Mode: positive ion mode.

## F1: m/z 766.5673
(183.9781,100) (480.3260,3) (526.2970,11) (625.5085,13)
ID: Likely the lipid PC 36:3 (C44H82NO8P, [M+H-H2O]+). Retention 54.3 min.

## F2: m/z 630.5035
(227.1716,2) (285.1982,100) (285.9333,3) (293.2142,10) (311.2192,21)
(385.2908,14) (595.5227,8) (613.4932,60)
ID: Ion formula C39H68NO5+; adduct and structure open. This scan alone may not settle the call. Much of the strong signal is not assigned to this ion. Retention 54.7 min.

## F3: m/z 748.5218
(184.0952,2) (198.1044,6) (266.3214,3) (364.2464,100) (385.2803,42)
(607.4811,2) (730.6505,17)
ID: A weak lead: PE 38:5, C43H76NO8P, [M+H-H2O]+. Retention 54.8 min.
Fragment ions: 364.2464 = C21H34NO4+

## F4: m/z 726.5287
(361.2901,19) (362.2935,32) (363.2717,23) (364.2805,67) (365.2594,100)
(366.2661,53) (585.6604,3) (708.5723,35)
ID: Ion formula probably C41H75NO7P+. The selected precursor is its M+2 isotope peak. Retention 54.9 min.

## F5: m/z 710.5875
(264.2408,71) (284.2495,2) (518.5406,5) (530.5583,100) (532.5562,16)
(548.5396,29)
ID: Ion formula C42H80NO7+; adduct and structure open. This scan alone may not settle the call. Retention 55.4 min.

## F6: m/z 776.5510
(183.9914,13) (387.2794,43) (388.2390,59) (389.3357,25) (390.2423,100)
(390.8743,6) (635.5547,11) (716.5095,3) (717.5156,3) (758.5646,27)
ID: Ion formula probably C45H79NO7P+. Retention 55.5 min.
Fragment ions: 183.9914 = C7H5O4P+• | 390.2423 = C26H32NO2+

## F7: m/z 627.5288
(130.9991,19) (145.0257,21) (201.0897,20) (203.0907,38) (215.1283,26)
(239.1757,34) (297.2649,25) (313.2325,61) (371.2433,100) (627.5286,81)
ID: Ion formula C41H71O4+; adduct and structure open. This scan alone may not settle the call. Much of the strong signal is not assigned to this ion. Retention 55.5 min.

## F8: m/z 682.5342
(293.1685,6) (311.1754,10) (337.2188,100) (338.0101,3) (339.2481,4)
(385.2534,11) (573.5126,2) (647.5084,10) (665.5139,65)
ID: Ion formula C43H72NO5+; adduct and structure open. This scan alone may not settle the call. Retention 56.0 min.

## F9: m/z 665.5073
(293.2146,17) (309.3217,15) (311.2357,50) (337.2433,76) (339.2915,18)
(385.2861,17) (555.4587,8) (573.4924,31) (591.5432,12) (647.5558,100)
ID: Ion formula C43H69O5+; adduct and structure open. This scan alone may not settle the call. Much of the strong signal is not assigned to this ion. Retention 56.0 min.

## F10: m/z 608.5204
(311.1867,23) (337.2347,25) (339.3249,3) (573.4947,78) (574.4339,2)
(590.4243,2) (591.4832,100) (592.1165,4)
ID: Ion formula probably C37H70NO5+. Retention 56.3 min.

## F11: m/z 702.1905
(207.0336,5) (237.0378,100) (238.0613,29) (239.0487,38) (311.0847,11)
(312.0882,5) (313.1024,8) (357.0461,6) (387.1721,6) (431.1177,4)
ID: Ranked ion formulas (unconfirmed): C32H36N3O13S+, score 0.15. Retention 56.4 min.

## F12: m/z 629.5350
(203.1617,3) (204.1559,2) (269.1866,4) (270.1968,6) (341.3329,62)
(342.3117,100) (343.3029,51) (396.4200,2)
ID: Ion formula probably C41H71O4+. The selected precursor is its M+2 isotope peak. Retention 56.5 min.

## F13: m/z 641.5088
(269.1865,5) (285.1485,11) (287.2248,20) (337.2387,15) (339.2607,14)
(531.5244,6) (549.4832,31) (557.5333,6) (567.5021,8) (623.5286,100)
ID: Ion formula C41H69O5+; adduct and structure open. This scan alone may not settle the call. Much of the strong signal is not assigned to this ion. Retention 56.6 min.

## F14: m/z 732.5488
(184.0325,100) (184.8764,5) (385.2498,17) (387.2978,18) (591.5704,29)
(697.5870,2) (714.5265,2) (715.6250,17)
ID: Ion formula probably C47H74NO5+. Another ion of the same compound would help confirm this. Retention 56.8 min.

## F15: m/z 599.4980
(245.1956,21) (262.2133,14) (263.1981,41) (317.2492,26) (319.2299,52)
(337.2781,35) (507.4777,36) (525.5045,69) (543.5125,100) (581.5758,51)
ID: Ion formula probably C39H67O4+. Retention 56.9 min.

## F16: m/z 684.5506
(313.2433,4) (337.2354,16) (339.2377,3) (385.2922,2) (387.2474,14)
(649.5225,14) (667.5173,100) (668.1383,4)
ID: Likely inorganic or metal-containing ion. Retention 57.0 min.

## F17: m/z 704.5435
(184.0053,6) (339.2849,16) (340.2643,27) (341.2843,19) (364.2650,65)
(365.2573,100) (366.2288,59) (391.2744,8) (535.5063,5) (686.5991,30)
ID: Ion formula probably C39H77NO7P+. The selected precursor is its M+2 isotope peak. Retention 57.4 min.

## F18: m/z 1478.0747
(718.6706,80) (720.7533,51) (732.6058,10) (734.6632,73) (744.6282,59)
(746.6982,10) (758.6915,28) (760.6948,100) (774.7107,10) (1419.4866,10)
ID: Ion formula probably C82H156N2NaO14P2+. Another ion of the same compound would help confirm this. Much of the strong signal is not assigned to this ion. Retention 57.6 min.

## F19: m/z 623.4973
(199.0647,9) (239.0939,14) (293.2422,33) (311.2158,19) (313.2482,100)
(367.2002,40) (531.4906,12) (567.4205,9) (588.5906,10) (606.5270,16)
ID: Ion formula C41H67O4+; adduct and structure open. This scan alone may not settle the call. Much of the strong signal is not assigned to this ion. Retention 57.7 min.

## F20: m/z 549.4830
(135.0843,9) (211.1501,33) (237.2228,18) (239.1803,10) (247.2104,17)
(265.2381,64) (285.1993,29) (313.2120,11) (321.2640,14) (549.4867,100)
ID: Ion formula C35H65O4+; adduct and structure open. This scan alone may not settle the call. Retention 57.8 min.

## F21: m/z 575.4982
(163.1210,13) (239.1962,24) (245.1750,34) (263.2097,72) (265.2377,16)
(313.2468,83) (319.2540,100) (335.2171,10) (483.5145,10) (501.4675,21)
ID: Ion formula C37H67O4+; adduct and structure open. This scan alone may not settle the call. Much of the strong signal is not assigned to this ion. Retention 58.4 min.

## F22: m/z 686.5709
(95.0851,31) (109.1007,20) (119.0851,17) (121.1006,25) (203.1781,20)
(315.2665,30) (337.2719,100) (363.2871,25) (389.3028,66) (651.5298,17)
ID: Small ions: 121.1006 C9H13+, 119.0851 C9H11+, 109.1007 C8H13+, 95.0851 C7H11+. Retention 58.5 min.

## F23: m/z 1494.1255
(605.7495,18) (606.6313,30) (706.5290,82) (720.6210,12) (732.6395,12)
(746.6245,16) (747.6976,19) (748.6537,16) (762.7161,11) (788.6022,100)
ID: Ion formula probably C80H164N2NaO16P2+. Another ion of the same compound would help confirm this. Much of the strong signal is not assigned to this ion. Retention 58.5 min.

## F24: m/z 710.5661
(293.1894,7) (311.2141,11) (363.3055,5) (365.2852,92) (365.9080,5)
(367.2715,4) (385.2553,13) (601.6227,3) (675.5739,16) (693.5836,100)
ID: Ion formula probably C45H76NO5+. Another ion of the same compound would help confirm this. Much of the strong signal is not assigned to this ion. Retention 58.5 min.

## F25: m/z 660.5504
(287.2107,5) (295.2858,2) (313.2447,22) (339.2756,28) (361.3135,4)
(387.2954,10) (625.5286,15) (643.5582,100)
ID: Ion formula probably C41H74NO5+. This scan alone may not settle the call. Retention 58.5 min.

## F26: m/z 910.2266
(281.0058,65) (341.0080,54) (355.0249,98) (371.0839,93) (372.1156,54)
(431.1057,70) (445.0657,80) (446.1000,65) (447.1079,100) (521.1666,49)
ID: Likely siloxane background ion. This scan alone may not settle the call. Retention 58.6 min.

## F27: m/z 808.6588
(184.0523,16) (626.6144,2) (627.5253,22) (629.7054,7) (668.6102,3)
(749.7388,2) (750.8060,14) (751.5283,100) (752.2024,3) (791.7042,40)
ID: Ion formula C48H90NO8+; adduct and structure open. This scan alone may not settle the call. Much of the strong signal is not assigned to this ion. Retention 58.6 min.

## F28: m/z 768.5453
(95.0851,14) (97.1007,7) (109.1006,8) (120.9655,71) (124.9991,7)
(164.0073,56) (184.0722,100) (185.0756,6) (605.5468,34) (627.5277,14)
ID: Ion formula C41H80NNaO8P+; adduct and structure open. Likely class: Glycerophospholipids. This scan alone may not settle the call. Retention 58.6 min.
Fragment ions: 95.0851 = C7H11+ | 97.1007 = C7H13+ | 109.1006 = C8H13+ | 164.0073 = C2H8NNaO4P+ | 627.5277 = C39H72NaO4+

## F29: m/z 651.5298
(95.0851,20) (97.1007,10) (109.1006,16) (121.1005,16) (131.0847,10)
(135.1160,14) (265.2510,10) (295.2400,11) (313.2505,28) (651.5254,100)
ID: Ranked ion formulas (unconfirmed): C43H71O4+, score 0.82. Top candidate: [M+H]+ of C43H70O4. If C43H71O4+: main product ions: 313.2505 C22H33O+, 295.2400 C22H31+, 265.2510 C18H33O+, 135.1160 C10H15+, 131.0847 C10H11+, 121.1005 C9H13+, 109.1006 C8H13+, 97.1007 C7H13+, 95.0851 C7H11+. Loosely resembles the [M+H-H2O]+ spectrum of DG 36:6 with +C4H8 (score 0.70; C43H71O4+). Retention 58.8 min.

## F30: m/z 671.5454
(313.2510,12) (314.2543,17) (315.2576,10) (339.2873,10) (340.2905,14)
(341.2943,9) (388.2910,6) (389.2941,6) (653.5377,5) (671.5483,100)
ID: Neutral losses: H2O to 653.5377. Retention 58.8 min.

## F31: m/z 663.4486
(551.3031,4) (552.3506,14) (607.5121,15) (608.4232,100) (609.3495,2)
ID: Ion formula C42H64O4P+; adduct and structure open. This scan alone may not settle the call. Retention 58.9 min.

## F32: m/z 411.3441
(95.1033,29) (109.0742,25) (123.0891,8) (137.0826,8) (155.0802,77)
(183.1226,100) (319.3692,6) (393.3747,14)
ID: Ion formula C25H47O4+; adduct and structure open. This scan alone may not settle the call. Much of the strong signal is not assigned to this ion. Retention 59.0 min.

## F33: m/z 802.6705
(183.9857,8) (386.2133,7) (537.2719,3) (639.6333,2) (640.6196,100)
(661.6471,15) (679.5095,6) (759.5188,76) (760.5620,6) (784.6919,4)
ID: A weak lead: HexCer 40:0;O3, C46H91NO9, [M+H]+. Retention 59.4 min.
Fragment ions: 640.6196 = C40H82NO4+ | 661.6471 = C44H85O3+

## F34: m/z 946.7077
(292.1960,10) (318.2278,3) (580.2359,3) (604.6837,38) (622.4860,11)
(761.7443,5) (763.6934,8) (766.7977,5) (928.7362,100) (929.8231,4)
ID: Ion formula probably C52H100NO13+. This scan alone may not settle the call. Much of the strong signal is not assigned to this ion. Retention 59.5 min.

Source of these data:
Source: Mus musculus
Strain: C57BL/6J
Material: lung
Method: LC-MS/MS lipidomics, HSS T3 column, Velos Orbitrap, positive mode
Data set: Lipidomics reveals dramatic lipid compositional changes in the maturing postnatal lung
